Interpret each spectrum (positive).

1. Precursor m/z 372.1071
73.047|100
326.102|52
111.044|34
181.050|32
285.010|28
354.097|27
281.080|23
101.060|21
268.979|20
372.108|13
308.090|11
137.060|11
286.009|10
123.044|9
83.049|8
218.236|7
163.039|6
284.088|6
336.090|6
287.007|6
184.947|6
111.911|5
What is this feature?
Ion formula probably C19H18NO7+. Estimated probability 0.73. It comes off at 8.0 min.
Peak assignments: 83.049 C5H7O+; 101.060 C5H9O2+; 111.044 C6H7O2+; 123.044 C7H7O2+; 137.060 C8H9O2+; 163.039 C9H7O3+; 181.050 C9H9O4+ loss of C10H9NO3; 281.080 C17H13O4+ loss of C2H5NO3; 308.090 C18H14NO4+ loss of CH2O2 + H2O; 326.102 C18H16NO5+ loss of CH2O2; 354.097 C19H16NO6+ loss of H2O; 372.108 precursor

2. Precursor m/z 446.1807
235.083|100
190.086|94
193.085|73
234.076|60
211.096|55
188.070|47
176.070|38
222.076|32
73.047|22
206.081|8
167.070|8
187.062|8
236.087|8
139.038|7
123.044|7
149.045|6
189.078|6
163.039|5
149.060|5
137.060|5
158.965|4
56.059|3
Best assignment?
Ion formula probably C23H28NO8+. Estimated probability 0.64. It comes off at 8.1 min.
Peak assignments: 123.044 C7H7O2+; 137.060 C8H9O2+; 139.038 C7H7O3+; 149.045 C5H9O5+; 149.060 C9H9O2+; 163.039 C9H7O3+; 167.070 C9H11O3+; 176.070 C10H10NO2+; 188.070 C11H10NO2+; 190.086 C11H12NO2+; 193.085 C11H13O3+; 206.081 C11H12NO3+; 211.096 C11H15O4+; 222.076 C11H12NO4+; 234.076 C12H12NO4+; 235.083 C12H13NO4+•

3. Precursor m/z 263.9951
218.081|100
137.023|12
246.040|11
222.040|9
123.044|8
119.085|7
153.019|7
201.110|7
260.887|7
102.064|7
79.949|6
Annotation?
No confident match or formula. It comes off at 7.8 min.

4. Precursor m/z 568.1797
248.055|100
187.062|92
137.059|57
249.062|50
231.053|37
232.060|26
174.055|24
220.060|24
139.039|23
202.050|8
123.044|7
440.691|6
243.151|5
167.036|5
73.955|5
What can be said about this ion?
Formula candidates: C29H30NO11+, score 0.26. By mass alone: 123.044 C7H7O2+. It comes off at 7.7 min.

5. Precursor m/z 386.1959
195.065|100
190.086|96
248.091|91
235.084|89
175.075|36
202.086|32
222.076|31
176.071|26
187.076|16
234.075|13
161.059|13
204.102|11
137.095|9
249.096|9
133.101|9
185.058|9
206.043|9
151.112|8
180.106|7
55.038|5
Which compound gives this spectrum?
Ion formula probably C22H28NO5+. Estimated probability 0.64. It comes off at 7.7 min.
Peak assignments: 133.101 C10H13+; 137.095 C9H13O+; 151.112 C10H15O+; 161.059 C10H9O2+; 175.075 C11H11O2+; 176.071 C10H10NO2+; 185.058 C12H9O2+; 187.076 C12H11O2+ loss of C10H17NO3; 190.086 C11H12NO2+ loss of C11H16O3; 195.065 C10H11O4+ loss of C12H17NO; 202.086 C12H12NO2+ loss of C10H16O3; 204.102 C12H14NO2+ loss of C10H14O3; 222.076 C11H12NO4+ loss of C11H16O; 234.075 C12H12NO4+ loss of C10H16O; 235.084 C12H13NO4+•; 248.091 C13H14NO4+ loss of C9H14O

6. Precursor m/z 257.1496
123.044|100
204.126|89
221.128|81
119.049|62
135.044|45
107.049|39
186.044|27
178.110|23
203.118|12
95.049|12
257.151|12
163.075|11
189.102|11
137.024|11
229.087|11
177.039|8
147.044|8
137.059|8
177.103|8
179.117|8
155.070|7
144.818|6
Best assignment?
Ion formula probably C12H21N2O4+. Estimated probability 0.68. It comes off at 8.0 min.
Peak assignments: 95.049 C6H7O+ loss of C6H14N2O3; 107.049 C7H7O+ loss of C5H14N2O3; 119.049 C8H7O+ loss of C4H14N2O3; 123.044 C7H7O2+ loss of C5H14N2O2; 135.044 C8H7O2+ loss of C4H14N2O2; 137.024 C7H5O3+ loss of C5H16N2O; 137.059 C8H9O2+ loss of C4H12N2O2; 147.044 C9H7O2+ loss of C3H14N2O2; 155.070 C8H11O3+ loss of C4H10N2O; 163.075 C10H11O2+ loss of C2H10N2O2; 177.103 C10H13N2O+ loss of C2H8O3; 178.110 C10H14N2O+•; 179.117 C10H15N2O+ loss of C2H6O3; 189.102 C11H13N2O+ loss of CH8O3; 203.118 C12H15N2O+ loss of 3 H2O; 204.126 C12H16N2O+•; 221.128 C12H17N2O2+ loss of 2 H2O; 257.151 precursor

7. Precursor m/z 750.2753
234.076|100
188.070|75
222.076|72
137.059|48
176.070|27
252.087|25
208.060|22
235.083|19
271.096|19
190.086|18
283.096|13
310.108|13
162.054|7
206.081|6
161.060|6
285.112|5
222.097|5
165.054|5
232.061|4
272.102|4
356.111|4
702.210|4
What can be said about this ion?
Formula candidates: C39H44NO14+, score 0.34. It comes off at 8.0 min.

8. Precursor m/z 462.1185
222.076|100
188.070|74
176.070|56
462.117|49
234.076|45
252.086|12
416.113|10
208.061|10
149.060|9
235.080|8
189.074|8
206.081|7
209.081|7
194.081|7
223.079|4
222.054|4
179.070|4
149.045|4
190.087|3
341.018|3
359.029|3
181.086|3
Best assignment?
Ion formula probably C23H21NNaO8+. This ion alone may not settle the call. Estimated probability 0.75. It comes off at 8.0 min.
Peak assignments: 149.060 C9H9O2+; 176.070 C10H10NO2+; 188.070 C11H10NO2+; 194.081 C10H12NO3+; 206.081 C11H12NO3+; 208.061 C10H10NO4+; 209.081 C11H13O4+; 222.076 C11H12NO4+; 234.076 C12H12NO4+; 252.086 C12H14NO5+; 462.117 precursor

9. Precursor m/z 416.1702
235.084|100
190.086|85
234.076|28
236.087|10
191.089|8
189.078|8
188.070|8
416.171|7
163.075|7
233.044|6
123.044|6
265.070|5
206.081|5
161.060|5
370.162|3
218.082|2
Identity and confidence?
Ion C22H26NO7+, likely [M+H]+ of C22H25NO7; structure open. Estimated probability 0.75. It comes off at 8.0 min.
Peak assignments: 123.044 C7H7O2+; 161.060 C10H9O2+; 163.075 C10H11O2+; 188.070 C11H10NO2+; 190.086 C11H12NO2+; 206.081 C11H12NO3+; 233.044 C12H9O5+ loss of C10H17NO2; 234.076 C12H12NO4+ loss of C10H14O3; 235.084 C12H13NO4+•; 265.070 C13H13O6+ loss of C9H13NO; 416.171 precursor

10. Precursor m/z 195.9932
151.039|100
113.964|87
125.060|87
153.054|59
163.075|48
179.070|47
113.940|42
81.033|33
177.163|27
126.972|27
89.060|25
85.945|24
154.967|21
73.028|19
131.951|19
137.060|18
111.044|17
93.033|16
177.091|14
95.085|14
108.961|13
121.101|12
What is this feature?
Not annotated. It comes off at 8.2 min.

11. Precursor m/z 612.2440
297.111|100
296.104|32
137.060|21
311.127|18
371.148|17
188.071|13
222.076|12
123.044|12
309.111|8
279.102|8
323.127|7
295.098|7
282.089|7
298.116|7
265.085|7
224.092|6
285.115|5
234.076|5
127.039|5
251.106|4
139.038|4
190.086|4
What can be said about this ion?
Formula candidates: C32H38NO11+, score 0.26. By mass alone: 123.044 C7H7O2+. It comes off at 8.2 min.

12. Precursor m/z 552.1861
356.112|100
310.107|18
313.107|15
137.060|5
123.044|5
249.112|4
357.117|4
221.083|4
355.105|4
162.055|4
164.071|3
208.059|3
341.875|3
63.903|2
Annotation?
Formula candidates: C29H30NO10+, score 0.42. It comes off at 8.2 min.

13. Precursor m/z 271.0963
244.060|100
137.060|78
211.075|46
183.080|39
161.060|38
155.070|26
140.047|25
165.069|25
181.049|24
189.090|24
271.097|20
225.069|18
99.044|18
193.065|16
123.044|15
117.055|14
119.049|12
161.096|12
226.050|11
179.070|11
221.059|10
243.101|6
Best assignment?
Ion formula probably C16H15O4+. Estimated probability 0.77. It comes off at 7.9 min.
Peak assignments: 99.044 C5H7O2+ loss of C11H8O2; 117.055 C5H9O3+ loss of C11H6O; 119.049 C8H7O+ loss of C8H8O3; 123.044 C7H7O2+ loss of C9H8O2; 137.060 C8H9O2+ loss of C8H6O2; 140.047 C7H8O3+•; 155.070 C8H11O3+ loss of C8H4O; 161.060 C10H9O2+ loss of C6H6O2; 165.069 C13H9+ loss of C3H6O4; 179.070 C10H11O3+ loss of C6H4O; 181.049 C9H9O4+ loss of C7H6; 183.080 C13H11O+ loss of C3H4O3; 189.090 C12H13O2+ loss of C4H2O2; 193.065 C14H9O+ loss of C2H6O3; 211.075 C14H11O2+ loss of C2H4O2; 221.059 C15H9O2+ loss of CH6O2; 243.101 C15H15O3+ loss of CO; 271.097 precursor

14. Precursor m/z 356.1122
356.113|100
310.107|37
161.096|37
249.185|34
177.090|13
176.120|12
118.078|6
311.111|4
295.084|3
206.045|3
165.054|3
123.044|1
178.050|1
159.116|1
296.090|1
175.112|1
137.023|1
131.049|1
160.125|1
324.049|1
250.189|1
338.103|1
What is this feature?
Ion C19H18NO6+, likely [M+H]+ of C19H17NO6; structure open. Estimated probability 0.84. It comes off at 8.1 min.
Peak assignments: 118.078 C9H10+•; 161.096 C11H13O+ loss of C8H5NO5; 165.054 C9H9O3+ loss of C10H9NO3; 177.090 C11H13O2+ loss of C8H5NO4; 206.045 C10H8NO4+ loss of C9H10O2; 310.107 C18H16NO4+ loss of CH2O2; 356.113 precursor

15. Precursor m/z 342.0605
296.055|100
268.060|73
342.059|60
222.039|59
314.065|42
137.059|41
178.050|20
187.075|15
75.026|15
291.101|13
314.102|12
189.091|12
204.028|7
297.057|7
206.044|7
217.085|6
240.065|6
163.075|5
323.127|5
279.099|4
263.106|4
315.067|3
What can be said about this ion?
[M+H]+ of C17H11NO7; best candidate, uncertain: O=C(O)c1cc2cc(O)c(O)cc2c(C(=O)c2ccc(O)c(O)c2)n1. Estimated probability 0.63. It comes off at 8.1 min.
Peak assignments: 178.050 C9H8NO3+ loss of C8H4O4; 204.028 C10H6NO4+ loss of C7H6O3; 206.044 C10H8NO4+ loss of C7H4O3; 222.039 C10H8NO5+ loss of C7H4O2; 240.065 C14H10NO3+ loss of C3H2O4; 268.060 C15H10NO4+ loss of C2H2O3; 296.055 C16H10NO5+ loss of CH2O2; 314.065 C16H12NO6+ loss of CO; 342.059 precursor
Candidates for C17H11NO7 [M+H]+, with the chance of each: O=C(O)c1cc2cc(O)c(O)cc2c(C(=O)c2ccc(O)c(O)c2)n1 63%; O=C=C1c2cc(O)c(O)cc2C(C(=O)c2ccc(O)c(O)c2)=NC1O 7%; trididemnic acid B, O=C(O)c1cc(O)c2c(C(=O)c3ccc(O)c(O)c3)ccc(O)c2n1 7%; none of these 23%

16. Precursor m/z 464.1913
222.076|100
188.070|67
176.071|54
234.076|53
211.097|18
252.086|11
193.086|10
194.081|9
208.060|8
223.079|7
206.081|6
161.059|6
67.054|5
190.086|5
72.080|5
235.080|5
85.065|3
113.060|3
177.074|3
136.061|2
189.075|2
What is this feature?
Formula candidates: C23H30NO9+, score 0.68. Under C23H30NO9+: fragments: 252.086 C12H14NO5+, 234.076 C12H12NO4+, 222.076 C11H12NO4+, 211.097 C11H15O4+, 208.060 C10H10NO4+, 206.081 C11H12NO3+, 194.081 C10H12NO3+, 193.086 C11H13O3+, 190.086 C11H12NO2+, 188.070 C11H10NO2+, 176.071 C10H10NO2+, 161.059 C10H9O2+, 67.054 C5H7+. It comes off at 7.8 min.

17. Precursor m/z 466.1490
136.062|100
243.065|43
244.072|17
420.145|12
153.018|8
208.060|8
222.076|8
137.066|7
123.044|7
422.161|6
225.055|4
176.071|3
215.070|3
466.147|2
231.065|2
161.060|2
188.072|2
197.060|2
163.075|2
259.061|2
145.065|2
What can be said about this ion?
Ion formula probably C23H25NNaO8+. This ion alone may not settle the call. It comes off at 8.2 min.

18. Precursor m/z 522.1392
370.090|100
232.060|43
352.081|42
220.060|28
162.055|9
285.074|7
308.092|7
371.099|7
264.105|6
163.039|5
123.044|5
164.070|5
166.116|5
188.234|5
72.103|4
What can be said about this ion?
Formula candidates: C27H24NO10+, score 0.49. By mass alone: 123.044 C7H7O2+. It comes off at 7.8 min.

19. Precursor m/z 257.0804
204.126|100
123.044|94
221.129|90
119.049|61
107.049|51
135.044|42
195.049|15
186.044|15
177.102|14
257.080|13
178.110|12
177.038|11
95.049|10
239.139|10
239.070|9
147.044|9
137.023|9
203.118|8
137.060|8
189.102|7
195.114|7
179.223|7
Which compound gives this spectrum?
Ion C15H13O4+, likely [M+H]+ of C15H12O4; structure open. Estimated probability 0.87. It comes off at 8.0 min.
Peak assignments: 95.049 C6H7O+ loss of C9H6O3; 107.049 C7H7O+ loss of C8H6O3; 119.049 C8H7O+ loss of C7H6O3; 123.044 C7H7O2+ loss of C8H6O2; 135.044 C8H7O2+ loss of C7H6O2; 137.023 C7H5O3+ loss of C8H8O; 137.060 C8H9O2+ loss of C7H4O2; 147.044 C9H7O2+ loss of C6H6O2; 239.070 C15H11O3+ loss of H2O; 257.080 precursor
Candidates for C15H12O4 [M+H]+, with the chance of each: Demethyl medicarpin, Oc1ccc2c(c1)OC1c3ccc(O)cc3OCC21 38%; Dihydrodaidzein, O=C1c2ccc(O)cc2OCC1c1ccc(O)cc1 7%; 3-(3,4-dihydroxyphenyl)-2,3-dihydrochromen-4-one, O=C1c2ccccc2OCC1c1ccc(O)c(O)c1 5%; none of these 50%

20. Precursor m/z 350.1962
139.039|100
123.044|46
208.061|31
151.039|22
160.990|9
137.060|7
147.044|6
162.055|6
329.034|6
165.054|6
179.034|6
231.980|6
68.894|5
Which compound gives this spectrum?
Ion formula probably C19H28NO5+. Estimated probability 0.73. It comes off at 7.7 min.
Peak assignments: 123.044 C7H7O2+; 137.060 C8H9O2+; 139.039 C7H7O3+; 147.044 C9H7O2+; 151.039 C8H7O3+ loss of C11H21NO2; 162.055 C9H8NO2+ loss of C10H20O3; 165.054 C9H9O3+ loss of C10H19NO2; 179.034 C9H7O4+ loss of C10H21NO; 208.061 C10H10NO4+ loss of C9H18O

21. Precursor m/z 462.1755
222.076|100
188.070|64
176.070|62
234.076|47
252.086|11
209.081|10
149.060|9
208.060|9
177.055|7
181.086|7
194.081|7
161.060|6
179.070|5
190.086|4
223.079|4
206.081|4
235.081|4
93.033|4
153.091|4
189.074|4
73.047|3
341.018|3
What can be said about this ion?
Ion formula probably C23H28NO9+. Estimated probability 0.51. It comes off at 7.9 min.
Peak assignments: 149.060 C9H9O2+; 161.060 C10H9O2+; 176.070 C10H10NO2+; 177.055 C10H9O3+; 179.070 C10H11O3+; 181.086 C10H13O3+; 188.070 C11H10NO2+; 190.086 C11H12NO2+; 194.081 C10H12NO3+; 206.081 C11H12NO3+; 208.060 C10H10NO4+; 209.081 C11H13O4+; 222.076 C11H12NO4+; 234.076 C12H12NO4+; 252.086 C12H14NO5+

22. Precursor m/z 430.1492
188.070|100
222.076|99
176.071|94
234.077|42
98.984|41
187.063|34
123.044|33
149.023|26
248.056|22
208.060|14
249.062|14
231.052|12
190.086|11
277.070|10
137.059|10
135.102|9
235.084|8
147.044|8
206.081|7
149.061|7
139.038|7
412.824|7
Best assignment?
Ion formula probably C22H24NO8+. Estimated probability 0.82. It comes off at 8.2 min.
Peak assignments: 123.044 C7H7O2+; 135.102 C6H15O3+; 137.059 C8H9O2+; 139.038 C7H7O3+; 147.044 C9H7O2+; 149.023 C8H5O3+; 176.071 C10H10NO2+; 187.063 C11H9NO2+•; 188.070 C11H10NO2+; 190.086 C11H12NO2+; 206.081 C11H12NO3+; 208.060 C10H10NO4+; 222.076 C11H12NO4+; 231.052 C12H9NO4+•; 234.077 C12H12NO4+ loss of C10H12O4; 248.056 C12H10NO5+ loss of C10H14O3; 249.062 C12H11NO5+•; 277.070 C14H13O6+ loss of C8H11NO2

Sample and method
The study covers: Bacteria, Fungi
Acquired on: Q Exactive Plus
Study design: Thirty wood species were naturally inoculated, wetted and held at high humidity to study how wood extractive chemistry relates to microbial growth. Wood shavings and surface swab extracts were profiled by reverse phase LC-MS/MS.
Method: reverse phase LC-MS/MS, Q Exactive Plus
Extract: 50% methanol soak
Material: wood shavings extract
Dataset: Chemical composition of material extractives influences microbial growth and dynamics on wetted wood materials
